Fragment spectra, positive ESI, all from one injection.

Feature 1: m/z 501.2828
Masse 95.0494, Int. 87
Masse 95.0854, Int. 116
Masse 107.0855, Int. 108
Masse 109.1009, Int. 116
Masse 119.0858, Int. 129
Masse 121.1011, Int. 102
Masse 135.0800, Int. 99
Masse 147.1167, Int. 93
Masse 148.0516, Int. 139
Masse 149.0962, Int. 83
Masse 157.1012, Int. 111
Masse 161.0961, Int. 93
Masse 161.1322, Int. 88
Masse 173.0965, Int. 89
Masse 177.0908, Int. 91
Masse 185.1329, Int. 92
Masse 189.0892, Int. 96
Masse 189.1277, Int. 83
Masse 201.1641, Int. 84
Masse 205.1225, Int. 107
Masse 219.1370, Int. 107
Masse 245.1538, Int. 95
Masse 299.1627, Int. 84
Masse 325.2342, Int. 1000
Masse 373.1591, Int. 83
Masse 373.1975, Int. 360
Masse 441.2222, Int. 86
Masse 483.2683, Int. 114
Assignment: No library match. Formula: undetermined. Fragments with one fitting formula: 161.1322 C12H17+, 147.1167 C11H15+, 135.0800 C9H11O+, 121.1011 C9H13+, 109.1009 C8H13+, 107.0855 C8H11+, 95.0854 C7H11+. Retention 542 s.

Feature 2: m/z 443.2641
Masse 67.0540, Int. 21
Masse 69.0695, Int. 18
Masse 81.0693, Int. 30
Masse 83.0850, Int. 94 <C6H11+>
Masse 93.0691, Int. 48 <C7H9+>
Masse 95.0850, Int. 23
Masse 97.1006, Int. 368 <C7H13+>
Masse 107.0850, Int. 193 <C8H11+>
Masse 109.1005, Int. 41 <C8H13+>
Masse 111.0799, Int. 52 <C7H11O+>
Masse 121.1005, Int. 27
Masse 125.0956, Int. 1000 <C8H13O+>
Masse 135.0799, Int. 193 <C9H11O+>
Masse 135.1163, Int. 18
Masse 139.0749, Int. 35
Masse 139.1114, Int. 33
Masse 143.1062, Int. 59 <C8H15O2+>
Masse 153.0904, Int. 233 <C9H13O2+>
Masse 157.0853, Int. 33
Masse 157.1218, Int. 123 <C9H17O2+>
Masse 161.0952, Int. 17
Masse 167.1062, Int. 19
Masse 171.1012, Int. 82 <C9H15O3+>
Masse 185.1177, Int. 31
Masse 189.1112, Int. 48 <C9H17O4+>
Masse 203.1271, Int. 602 <C10H19O4+>
Masse 217.1417, Int. 25
Masse 425.2641, Int. 21
Assignment: Ion C23H39O8+, likely [M+H]+ of C23H38O8; structure open. Confidence 0.74. Retention 544 s.

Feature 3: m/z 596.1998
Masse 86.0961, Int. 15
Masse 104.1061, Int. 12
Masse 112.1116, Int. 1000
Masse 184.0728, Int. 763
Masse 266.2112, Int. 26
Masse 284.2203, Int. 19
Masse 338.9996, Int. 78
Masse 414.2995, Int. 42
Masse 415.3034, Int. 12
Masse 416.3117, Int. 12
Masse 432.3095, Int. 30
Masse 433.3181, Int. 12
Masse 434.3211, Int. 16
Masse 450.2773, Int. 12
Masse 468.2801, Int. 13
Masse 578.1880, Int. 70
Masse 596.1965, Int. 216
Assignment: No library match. Tentative formulas, best first: C31H31N3NaO8+ (71% of fragment height). If right, neutral C31H31N3O8, [M+Na]+. If C31H31N3NaO8+: assigned ions: 578.1880 C31H29N3NaO7+, 184.0728 C10H11NNaO+, 112.1116 C7H14N+. Retention 535 s.

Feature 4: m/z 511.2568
Masse 57.0696, Int. 124 <C4H9+>
Masse 71.0852, Int. 299 <C5H11+>
Masse 73.0280, Int. 326 <C3H5O2+>
Masse 81.0695, Int. 231 <C6H9+>
Masse 83.0852, Int. 122 <C6H11+>
Masse 85.0280, Int. 312 <C4H5O2+>
Masse 85.1008, Int. 231 <C6H13+>
Masse 95.0851, Int. 570 <C7H11+>
Masse 97.0280, Int. 114 <C5H5O2+>
Masse 97.1007, Int. 183 <C7H13+>
Masse 99.0437, Int. 214 <C5H7O2+>
Masse 109.0280, Int. 565 <C6H5O2+>
Masse 109.1007, Int. 419 <C8H13+>
Masse 111.0437, Int. 663 <C6H7O2+>
Masse 111.1164, Int. 231 <C8H15+>
Masse 123.1165, Int. 260 <C9H15+>
Masse 127.0386, Int. 680 <C6H7O3+>
Masse 132.9949, Int. 355 <C4H5O3S+>
Masse 137.1322, Int. 182 <C10H17+>
Masse 151.0055, Int. 343 <C4H7O4S+>
Masse 172.9897, Int. 127 <C6H5O4S+>
Masse 191.0004, Int. 851 <C6H7O5S+>
Masse 193.1947, Int. 119 <C14H25+>
Masse 209.0110, Int. 218 <C6H9O6S+>
Masse 211.2052, Int. 1000 <C14H27O+>
Masse 229.2156, Int. 291 <C14H29O2+>
Masse 285.2418, Int. 961 <C17H33O3+>
Masse 511.2600, Int. 258 <C23H43O10S+ (precursor)>
Assignment: A weak lead: SQMG 14:0, C23H44O11S, [M+H-H2O]+. Confidence 0.51. Retention 534 s.

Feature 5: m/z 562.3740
Masse 73.0282, Int. 14
Masse 86.0959, Int. 44 <C5H12N+>
Masse 104.1066, Int. 1000 <C5H14NO+>
Masse 132.1015, Int. 353 <C6H14NO2+>
Masse 167.1436, Int. 10
Masse 178.1070, Int. 75 <C7H16NO4+>
Masse 184.0727, Int. 13
Masse 186.1134, Int. 19
Masse 259.1494, Int. 12
Masse 270.1343, Int. 19
Masse 275.2001, Int. 37
Masse 347.2556, Int. 24
Masse 544.3920, Int. 13
Masse 562.3720, Int. 731 <C32H52NO7+ (precursor)>
Assignment: Tentatively LDGCC 22:6, CCC=CCC=CCC=CCC=CCC=CCC=CCCC(=O)OCC(O)COC(OCC[N+](C)(C)C)C(=O)[O-] or a related isomer (C32H51NO7, [M+H]+). Confidence 0.65. Retention 533 s.
Structure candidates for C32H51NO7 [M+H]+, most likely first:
  LDGCC 22:6, CCC=CCC=CCC=CCC=CCC=CCC=CCCC(=O)OCC(O)COC(OCC[N+](C)(C)C)C(=O)[O-] 0.65
  CCC=CCC=CCC=CCC=CCC=CCC=CCCC(=O)OC(CO)COC(OCC[N+](C)(C)C)C(=O)[O-] (in silico) 0.03
  not listed 0.32

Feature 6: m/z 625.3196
Masse 125.0959, Int. 23 <C8H13O+>
Masse 157.0849, Int. 8
Masse 171.1010, Int. 8
Masse 175.0957, Int. 13
Masse 184.0730, Int. 45
Masse 189.1122, Int. 17
Masse 197.0780, Int. 125 <C8H14NaO4+>
Masse 203.1269, Int. 22 <C10H19O4+>
Masse 211.0936, Int. 118 <C9H16NaO4+>
Masse 212.0965, Int. 12
Masse 213.1114, Int. 60 <C11H17O4+>
Masse 214.1153, Int. 8
Masse 225.1092, Int. 301 <C10H18NaO4+>
Masse 226.1125, Int. 25
Masse 227.1272, Int. 67 <C12H19O4+>
Masse 235.0957, Int. 16
Masse 249.1101, Int. 13
Masse 395.2021, Int. 7
Masse 401.2165, Int. 15
Masse 415.2299, Int. 29 <C21H35O8+>
Masse 423.1979, Int. 462 <C20H32NaO8+>
Masse 424.2014, Int. 77
Masse 429.2483, Int. 27
Masse 437.2133, Int. 453 <C21H34NaO8+ loss of C9H16O4>
Masse 438.2169, Int. 73
Masse 451.2291, Int. 446 <C22H36NaO8+ loss of C8H14O4>
Masse 452.2321, Int. 86
Masse 625.3178, Int. 1000 <C30H50NaO12+ (precursor)>
Assignment: Best ion formula, uncertain: C30H50NaO12+. Retention 536 s.

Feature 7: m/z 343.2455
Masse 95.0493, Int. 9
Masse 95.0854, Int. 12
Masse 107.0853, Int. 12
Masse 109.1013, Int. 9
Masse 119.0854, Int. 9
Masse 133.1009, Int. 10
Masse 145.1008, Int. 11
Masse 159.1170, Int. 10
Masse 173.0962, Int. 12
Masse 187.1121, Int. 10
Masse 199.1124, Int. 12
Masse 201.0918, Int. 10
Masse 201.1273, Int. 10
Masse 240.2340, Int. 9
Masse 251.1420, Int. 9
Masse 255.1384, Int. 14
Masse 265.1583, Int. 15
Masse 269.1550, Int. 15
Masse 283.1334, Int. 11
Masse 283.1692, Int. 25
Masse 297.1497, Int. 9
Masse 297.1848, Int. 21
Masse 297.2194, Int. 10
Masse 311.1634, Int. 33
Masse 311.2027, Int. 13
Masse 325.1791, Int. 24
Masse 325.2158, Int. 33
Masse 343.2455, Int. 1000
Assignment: The ion is C17H36NaO5+. Another ion of the same compound would help confirm this. Retention 543 s.

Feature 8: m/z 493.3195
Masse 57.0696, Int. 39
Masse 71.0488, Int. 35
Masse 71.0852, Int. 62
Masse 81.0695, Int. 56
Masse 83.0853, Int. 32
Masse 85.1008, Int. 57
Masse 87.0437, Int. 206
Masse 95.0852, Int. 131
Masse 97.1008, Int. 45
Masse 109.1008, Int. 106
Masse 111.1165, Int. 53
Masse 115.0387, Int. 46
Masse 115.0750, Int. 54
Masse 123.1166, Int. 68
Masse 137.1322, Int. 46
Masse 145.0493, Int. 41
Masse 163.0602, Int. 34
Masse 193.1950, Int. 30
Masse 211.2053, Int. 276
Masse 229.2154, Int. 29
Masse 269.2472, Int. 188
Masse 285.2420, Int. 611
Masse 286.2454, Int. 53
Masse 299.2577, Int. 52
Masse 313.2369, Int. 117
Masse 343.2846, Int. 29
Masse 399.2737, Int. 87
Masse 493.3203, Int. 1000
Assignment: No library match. Tentative formulas, best first: C25H49O7S+ (96% of fragment height). If right, neutral C25H48O7S, [M+H]+. If C25H49O7S+: peaks explained: 399.2737 C22H39O6+, 313.2369 C18H33O4+, 299.2577 C18H35O3+, 285.2420 C17H33O3+, 269.2472 C17H33O2+, 229.2154 C14H29O2+, 211.2053 C14H27O+, 193.1950 C14H25+, 163.0602 C6H11O5+, 145.0493 C6H9O4+, 137.1322 C10H17+, 123.1166 C9H15+, 115.0750 C6H11O2+, 115.0387 C5H7O3+, 111.1165 C8H15+, 109.1008 C8H13+, 97.1008 C7H13+, 95.0852 C7H11+, 87.0437 C4H7O2+, 85.1008 C6H13+, 83.0853 C6H11+, 81.0695 C6H9+, 71.0852 C5H11+, 71.0488 C4H7O+, 57.0696 C4H9+. Retention 536 s.

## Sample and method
Source given for the study: environmental samples
MS platform: LTQ Orbitrap Elite
Run details: latitude and longitude as deposited: 32.58 N, 117.13 W; setting: surf zone; method: LC-MS/MS positive mode, LTQ Orbitrap Elite; site: Imperial Beach; material: seawater or river water; extract: PPL solid-phase extraction
Dataset: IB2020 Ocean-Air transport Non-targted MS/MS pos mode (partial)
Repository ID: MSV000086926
